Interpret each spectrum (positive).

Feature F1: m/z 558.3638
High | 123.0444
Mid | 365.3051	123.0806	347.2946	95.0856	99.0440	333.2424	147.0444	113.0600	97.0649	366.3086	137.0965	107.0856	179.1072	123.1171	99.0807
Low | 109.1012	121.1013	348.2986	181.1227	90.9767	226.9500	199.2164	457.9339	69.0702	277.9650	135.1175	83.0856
Ion formula probably C29H52NO9+. It comes off at 310 s.
Peak assignments: 69.0702 C5H9+; 83.0856 C6H11+; 95.0856 C7H11+; 97.0649 C6H9O+; 99.0440 C5H7O2+; 99.0807 C6H11O+; 107.0856 C8H11+; 109.1012 C8H13+; 113.0600 C6H9O2+; 123.0444 C7H7O2+; 123.1171 C9H15+; 135.1175 C10H15+; 137.0965 C9H13O+; 147.0444 C9H7O2+; 179.1072 C11H15O2+; 181.1227 C11H17O2+; 333.2424 C21H33O3+; 347.2946 C23H39O2+; 365.3051 C23H41O3+ loss of C6H11NO6

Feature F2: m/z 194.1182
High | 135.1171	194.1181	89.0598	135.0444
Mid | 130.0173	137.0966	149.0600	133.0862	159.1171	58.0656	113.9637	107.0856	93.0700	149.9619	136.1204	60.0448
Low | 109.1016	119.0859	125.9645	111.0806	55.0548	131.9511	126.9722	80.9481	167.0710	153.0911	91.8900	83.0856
Ion formula probably C11H16NO2+. This scan alone may not settle the call. It comes off at 310 s.
Possible structures (probability): 24% (3-carboxyphenyl)methyl-trimethylazanium, C[N+](C)(C)Cc1cccc(C(=O)O)c1 as [M]+; 13% (4-carboxyphenyl)methyl-trimethylazanium, C[N+](C)(C)Cc1ccc(C(=O)O)cc1 as [M]+; 5% 1,3-Benzodioxolylbutanamine, CCC(N)Cc1ccc2c(c1)OCO2 as [M+H]+; 58% something else
Peak assignments: 55.0548 C4H7+ loss of C7H9NO2; 58.0656 C3H8N+ loss of C8H8O2; 60.0448 C2H6NO+ loss of C9H10O; 83.0856 C6H11+ loss of C5H5NO2; 93.0700 C7H9+ loss of C4H7NO2; 107.0856 C8H11+ loss of C3H5NO2; 109.1016 C8H13+ loss of C3H3NO2; 111.0806 C7H11O+ loss of C4H5NO; 119.0859 C9H11+ loss of C2H5NO2; 135.0444 C8H7O2+ loss of C3H9N; 135.1171 C10H15+ loss of CHNO2; 137.0966 C9H13O+ loss of C2H3NO; 149.0600 C9H9O2+ loss of C2H7N; 153.0911 C9H13O2+ loss of C2H3N; 194.1181 C11H16NO2+ (precursor)

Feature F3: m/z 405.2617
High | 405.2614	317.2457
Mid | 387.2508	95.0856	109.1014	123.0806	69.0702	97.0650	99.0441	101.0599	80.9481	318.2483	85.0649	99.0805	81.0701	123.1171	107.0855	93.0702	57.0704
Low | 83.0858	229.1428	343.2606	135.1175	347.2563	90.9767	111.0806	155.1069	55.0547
C22H38NaO5+; most likely C22H38O5 as [M+Na]+. No structure assigned. It comes off at 313 s.
Peak assignments: 55.0547 C4H7+; 57.0704 C4H9+; 69.0702 C5H9+; 81.0701 C6H9+; 83.0858 C6H11+; 85.0649 C5H9O+; 93.0702 C7H9+; 95.0856 C7H11+; 97.0650 C6H9O+; 99.0441 C5H7O2+; 99.0805 C6H11O+; 101.0599 C5H9O2+; 107.0855 C8H11+; 109.1014 C8H13+; 111.0806 C7H11O+; 123.1171 C9H15+; 135.1175 C10H15+; 155.1069 C9H15O2+; 229.1428 C12H21O4+ loss of C10H17NaO; 317.2457 C19H34NaO2+ loss of C3H4O3; 343.2606 C21H36NaO2+ loss of CH2O3; 347.2563 C20H36NaO3+ loss of C2H2O2; 387.2508 C22H36NaO4+ loss of H2O; 405.2614 C22H38NaO5+ (precursor)

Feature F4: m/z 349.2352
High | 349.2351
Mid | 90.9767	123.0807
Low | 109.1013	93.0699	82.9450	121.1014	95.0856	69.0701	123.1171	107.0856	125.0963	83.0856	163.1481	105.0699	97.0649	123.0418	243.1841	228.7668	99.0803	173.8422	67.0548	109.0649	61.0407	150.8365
C19H34NaO4+; most likely C19H34O4 as [M+Na]+. No structure assigned. This ion alone may not settle the call. It comes off at 315 s.
Peak assignments: 67.0548 C5H7+; 69.0701 C5H9+; 83.0856 C6H11+; 93.0699 C7H9+; 95.0856 C7H11+; 97.0649 C6H9O+; 99.0803 C6H11O+; 105.0699 C8H9+; 107.0856 C8H11+; 109.0649 C7H9O+; 109.1013 C8H13+; 123.0418 C5H8NaO2+; 123.1171 C9H15+; 125.0963 C8H13O+; 163.1481 C12H19+ loss of C7H15NaO4; 349.2351 C19H34NaO4+ (precursor)

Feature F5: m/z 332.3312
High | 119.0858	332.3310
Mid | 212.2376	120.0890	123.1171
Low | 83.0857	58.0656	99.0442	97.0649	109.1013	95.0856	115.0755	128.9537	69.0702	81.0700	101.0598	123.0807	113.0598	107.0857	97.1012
Tentatively dodecyl-[(4-ethylphenyl)methyl]-dimethylazanium, CCCCCCCCCCCC[N+](C)(C)Cc1ccc(CC)cc1 or a related isomer (C23H42N, [M]+). It comes off at 315 s.
Possible structures for C23H42N [M]+ (probability): 35% dodecyl-[(4-ethylphenyl)methyl]-dimethylazanium, CCCCCCCCCCCC[N+](C)(C)Cc1ccc(CC)cc1; 65% something else
Peak assignments: 58.0656 C3H8N+; 69.0702 C5H9+; 81.0700 C6H9+; 83.0857 C6H11+; 95.0856 C7H11+; 109.1013 C8H13+; 119.0858 C9H11+; 123.1171 C9H15+; 212.2376 C14H30N+ loss of C9H12; 332.3310 C23H42N+ (precursor)

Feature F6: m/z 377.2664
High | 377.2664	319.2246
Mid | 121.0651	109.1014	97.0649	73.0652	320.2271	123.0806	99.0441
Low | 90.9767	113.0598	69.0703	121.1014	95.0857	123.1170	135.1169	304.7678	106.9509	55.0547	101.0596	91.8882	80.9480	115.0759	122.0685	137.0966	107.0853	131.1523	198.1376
C21H38NaO4+; most likely C21H38O4 as [M+Na]+. No structure assigned. It comes off at 315 s.
Peak assignments: 55.0547 C4H7+; 69.0703 C5H9+; 73.0652 C4H9O+; 95.0857 C7H11+; 97.0649 C6H9O+; 99.0441 C5H7O2+; 101.0596 C5H9O2+; 107.0853 C8H11+; 109.1014 C8H13+; 113.0598 C6H9O2+; 115.0759 C6H11O2+; 121.0651 C8H9O+; 123.1170 C9H15+; 135.1169 C10H15+; 137.0966 C9H13O+; 319.2246 C18H32NaO3+ loss of C3H6O; 377.2664 C21H38NaO4+ (precursor)

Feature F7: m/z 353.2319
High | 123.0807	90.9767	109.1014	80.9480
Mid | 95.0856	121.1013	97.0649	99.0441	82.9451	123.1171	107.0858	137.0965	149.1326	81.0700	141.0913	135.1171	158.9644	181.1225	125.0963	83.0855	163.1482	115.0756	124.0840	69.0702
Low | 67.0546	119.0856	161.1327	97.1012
Ion formula C20H33O5+; adduct and structure open. This scan alone may not settle the call. It comes off at 316 s.
Peak assignments: 67.0546 C5H7+; 69.0702 C5H9+; 81.0700 C6H9+; 83.0855 C6H11+; 95.0856 C7H11+; 97.0649 C6H9O+; 97.1012 C7H13+; 99.0441 C5H7O2+; 107.0858 C8H11+; 109.1014 C8H13+; 115.0756 C6H11O2+; 119.0856 C9H11+; 123.1171 C9H15+; 125.0963 C8H13O+; 135.1171 C10H15+; 137.0965 C9H13O+; 141.0913 C8H13O2+; 149.1326 C11H17+; 161.1327 C12H17+ loss of C8H16O5; 163.1482 C12H19+ loss of C8H14O5; 181.1225 C11H17O2+ loss of C9H16O3

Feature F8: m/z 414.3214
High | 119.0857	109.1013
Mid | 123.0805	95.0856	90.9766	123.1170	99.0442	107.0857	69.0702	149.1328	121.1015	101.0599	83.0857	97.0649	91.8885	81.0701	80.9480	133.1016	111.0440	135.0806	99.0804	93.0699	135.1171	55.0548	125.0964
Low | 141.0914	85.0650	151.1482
C23H44NO5+; most likely C23H40O5 as [M+NH4]+. No structure assigned. It comes off at 317 s.
Peak assignments: 55.0548 C4H7+; 69.0702 C5H9+; 81.0701 C6H9+; 83.0857 C6H11+; 85.0650 C5H9O+; 93.0699 C7H9+; 95.0856 C7H11+; 97.0649 C6H9O+; 99.0442 C5H7O2+; 99.0804 C6H11O+; 101.0599 C5H9O2+; 107.0857 C8H11+; 109.1013 C8H13+; 111.0440 C6H7O2+; 119.0857 C9H11+; 123.1170 C9H15+; 125.0964 C8H13O+; 133.1016 C10H13+; 135.0806 C9H11O+; 135.1171 C10H15+; 141.0914 C8H13O2+; 149.1328 C11H17+; 151.1482 C11H19+

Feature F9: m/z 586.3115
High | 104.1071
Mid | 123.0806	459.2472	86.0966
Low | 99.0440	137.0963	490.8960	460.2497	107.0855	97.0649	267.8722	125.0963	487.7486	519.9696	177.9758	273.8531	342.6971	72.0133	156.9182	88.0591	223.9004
Fragments with one fitting formula: 137.0963 C9H13O+, 125.0963 C8H13O+, 107.0855 C8H11+, 104.1071 C5H14NO+, 99.0440 C5H7O2+, 97.0649 C6H9O+, 86.0966 C5H12N+. Formula: undetermined. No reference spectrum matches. It comes off at 317 s.

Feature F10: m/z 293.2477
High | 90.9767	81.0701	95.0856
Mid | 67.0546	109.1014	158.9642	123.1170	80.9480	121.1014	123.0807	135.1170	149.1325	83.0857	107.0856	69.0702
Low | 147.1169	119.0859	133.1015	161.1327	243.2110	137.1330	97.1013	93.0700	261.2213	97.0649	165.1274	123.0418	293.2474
Ion formula C19H33O2+; adduct and structure open. It comes off at 319 s.
Peak assignments: 67.0546 C5H7+; 69.0702 C5H9+; 81.0701 C6H9+; 83.0857 C6H11+; 93.0700 C7H9+; 95.0856 C7H11+ loss of C12H22O2; 97.0649 C6H9O+ loss of C13H24O; 97.1013 C7H13+ loss of C12H20O2; 107.0856 C8H11+ loss of C11H22O2; 109.1014 C8H13+ loss of C11H20O2; 119.0859 C9H11+ loss of C10H22O2; 123.1170 C9H15+ loss of C10H18O2; 133.1015 C10H13+ loss of C9H20O2; 135.1170 C10H15+ loss of C9H18O2; 137.1330 C10H17+ loss of C9H16O2; 147.1169 C11H15+ loss of C8H18O2; 149.1325 C11H17+ loss of C8H16O2; 161.1327 C12H17+ loss of C7H16O2; 165.1274 C11H17O+ loss of C8H16O; 243.2110 C18H27+ loss of CH6O2; 261.2213 C18H29O+ loss of CH4O; 293.2474 C19H33O2+ (precursor)

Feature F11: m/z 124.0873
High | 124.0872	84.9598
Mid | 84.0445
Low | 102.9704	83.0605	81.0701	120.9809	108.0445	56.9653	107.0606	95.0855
Ion formula probably C6H10N3+. This spectrum alone may not be enough to confirm it. It comes off at 321 s.

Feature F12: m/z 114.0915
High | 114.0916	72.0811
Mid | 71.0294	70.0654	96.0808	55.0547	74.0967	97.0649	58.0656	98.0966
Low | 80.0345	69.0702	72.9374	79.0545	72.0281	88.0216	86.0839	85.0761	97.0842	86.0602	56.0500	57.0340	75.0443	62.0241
C6H12NO+; most likely C6H11NO as [M+H]+. No structure assigned. It comes off at 322 s.
Possible structures for C6H11NO [M+H]+ (probability): 8% 3-iminohexan-2-one, CCCC(=N)C(C)=O; 5% 2-Acetylpyrrolidine, CC(=O)C1CCCN1; 3% 5-iminohexan-2-one, CC(=N)CCC(C)=O; 84% something else
Peak assignments: 55.0547 C4H7+ loss of C2H5NO; 58.0656 C3H8N+ loss of C3H4O; 69.0702 C5H9+ loss of CH3NO; 70.0654 C4H8N+ loss of C2H4O; 72.0811 C4H10N+ loss of C2H2O; 79.0545 C6H7+ loss of H2O + NH3; 86.0602 C4H8NO+ loss of C2H4; 96.0808 C6H10N+ loss of H2O; 97.0649 C6H9O+ loss of NH3; 114.0916 C6H12NO+ (precursor)

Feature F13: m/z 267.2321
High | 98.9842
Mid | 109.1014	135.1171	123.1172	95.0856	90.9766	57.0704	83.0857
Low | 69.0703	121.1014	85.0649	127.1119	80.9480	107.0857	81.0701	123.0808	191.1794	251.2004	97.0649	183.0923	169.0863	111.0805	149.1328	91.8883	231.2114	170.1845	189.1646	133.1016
C17H31O2+; most likely C17H30O2 as [M+H]+. No structure assigned. Much of the strong signal is not assigned to this ion. It comes off at 323 s.

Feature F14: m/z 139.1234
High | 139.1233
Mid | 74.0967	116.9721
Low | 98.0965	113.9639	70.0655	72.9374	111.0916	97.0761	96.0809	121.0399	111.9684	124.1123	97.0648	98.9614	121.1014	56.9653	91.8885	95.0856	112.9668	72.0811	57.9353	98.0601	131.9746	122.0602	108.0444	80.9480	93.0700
Ion formula probably C8H15N2+. This spectrum alone may not be enough to confirm it. It comes off at 324 s.

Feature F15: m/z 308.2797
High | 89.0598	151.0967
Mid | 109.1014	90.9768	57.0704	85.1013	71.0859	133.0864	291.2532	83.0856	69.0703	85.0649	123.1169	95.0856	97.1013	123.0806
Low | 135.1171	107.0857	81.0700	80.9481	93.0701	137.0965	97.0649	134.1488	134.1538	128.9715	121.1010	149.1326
Tentatively 2-[2-(2-decoxyethoxy)ethoxy]ethanol, CCCCCCCCCCOCCOCCOCCO or a related isomer (C16H34O4, [M+NH4]+). Likely class: Organooxygen compounds. It comes off at 324 s.
Possible structures for C16H34O4 [M+NH4]+ (probability): 37% 2-[2-(2-decoxyethoxy)ethoxy]ethanol, CCCCCCCCCCOCCOCCOCCO; 4% 2-[2-[2-(7-methylnonoxy)ethoxy]ethoxy]ethanol, CCC(C)CCCCCCOCCOCCOCCO; 59% something else
Peak assignments: 57.0704 C4H9+; 69.0703 C5H9+; 71.0859 C5H11+; 81.0700 C6H9+; 83.0856 C6H11+; 85.0649 C5H9O+; 85.1013 C6H13+; 93.0701 C7H9+; 95.0856 C7H11+; 97.0649 C6H9O+; 97.1013 C7H13+; 107.0857 C8H11+; 109.1014 C8H13+ loss of C8H25NO4; 123.1169 C9H15+ loss of C7H23NO4; 135.1171 C10H15+ loss of C6H23NO4; 137.0965 C9H13O+ loss of C7H25NO3; 149.1326 C11H17+ loss of C5H21NO4; 151.0967 C6H15O4+ loss of C10H23N; 291.2532 C16H35O4+ loss of NH3

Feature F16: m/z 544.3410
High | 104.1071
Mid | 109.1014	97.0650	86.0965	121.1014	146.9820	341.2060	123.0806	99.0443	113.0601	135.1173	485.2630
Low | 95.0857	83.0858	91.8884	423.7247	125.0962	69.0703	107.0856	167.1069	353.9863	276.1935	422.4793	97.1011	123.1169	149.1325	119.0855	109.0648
Fragments with one fitting formula: 149.1325 C11H17+, 135.1173 C10H15+, 125.0962 C8H13O+, 123.1169 C9H15+, 119.0855 C9H11+, 113.0601 C6H9O2+, 109.1014 C8H13+, 109.0648 C7H9O+, 107.0856 C8H11+, 104.1071 C5H14NO+, 99.0443 C5H7O2+, 97.1011 C7H13+, 97.0650 C6H9O+, 95.0857 C7H11+, 86.0965 C5H12N+, 83.0858 C6H11+, 69.0703 C5H9+. Formula: undetermined. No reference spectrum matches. It comes off at 325 s.

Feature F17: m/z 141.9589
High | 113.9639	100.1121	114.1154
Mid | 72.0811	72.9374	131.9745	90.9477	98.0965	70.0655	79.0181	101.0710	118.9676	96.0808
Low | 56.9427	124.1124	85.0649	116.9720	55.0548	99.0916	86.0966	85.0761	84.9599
Neutral losses: CO to 113.9639. Formula: undetermined. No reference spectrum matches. It comes off at 326 s.

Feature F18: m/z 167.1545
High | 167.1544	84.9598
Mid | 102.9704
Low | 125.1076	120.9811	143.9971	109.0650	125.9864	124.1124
Ion formula probably C10H19N2+. This spectrum alone may not be enough to confirm it. It comes off at 326 s.

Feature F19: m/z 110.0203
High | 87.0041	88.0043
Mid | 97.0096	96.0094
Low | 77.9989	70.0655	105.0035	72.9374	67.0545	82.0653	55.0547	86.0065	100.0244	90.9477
Likely magnesium adduct ion: MgC2H4N3O+. It comes off at 328 s.

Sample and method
Species: Mus musculus
Mass spectrometer: Q Exactive
Sample metadata: treatment: mono-colonized with Enterococcus faecalis; material: feces
Study: Mono-Colonized GF Reporter Mice
